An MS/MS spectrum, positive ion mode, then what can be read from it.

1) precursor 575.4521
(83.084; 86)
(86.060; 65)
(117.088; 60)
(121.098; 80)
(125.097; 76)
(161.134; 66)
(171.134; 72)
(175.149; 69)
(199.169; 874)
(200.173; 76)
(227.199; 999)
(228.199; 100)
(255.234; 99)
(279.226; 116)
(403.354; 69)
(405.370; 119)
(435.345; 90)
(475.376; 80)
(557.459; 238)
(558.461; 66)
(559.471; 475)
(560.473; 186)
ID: Tentative composition C32H63O8+. (p = 0.74). It comes off at 520 s.
Candidates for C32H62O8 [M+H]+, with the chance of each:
16% CCCCCCCCCCCC(=O)OCCOCCOCCOCCOCCOC(=O)CCCCCCCCC
3% 1-(O-Glucopyranosyl)-3-keto-25R-hexacosanol, CC(O)CCCCCCCCCCCCCCCCCCCCCC(=O)CCOC1OC(CO)C(O)C(O)C1O
3% CC(O)CCCCCCCCCCCCCCCCCCCCCC(=O)CC(O)C1OC(CO)C(O)C(O)C1O
78% none of these
Annotated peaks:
83.084: C6H11+
125.097: C8H13O+
199.169: C12H23O2+
227.199: C14H27O2+
475.376: C30H51O4+

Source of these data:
Species: Homo sapiens
Acquired on: maXis
Study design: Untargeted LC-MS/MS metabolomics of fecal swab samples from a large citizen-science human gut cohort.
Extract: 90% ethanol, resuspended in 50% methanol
Material: feces
Clinical group: unhealthy (not otherwise specified)
Data set: AmericanGut3K dataset
Tags: Fecal
Accession: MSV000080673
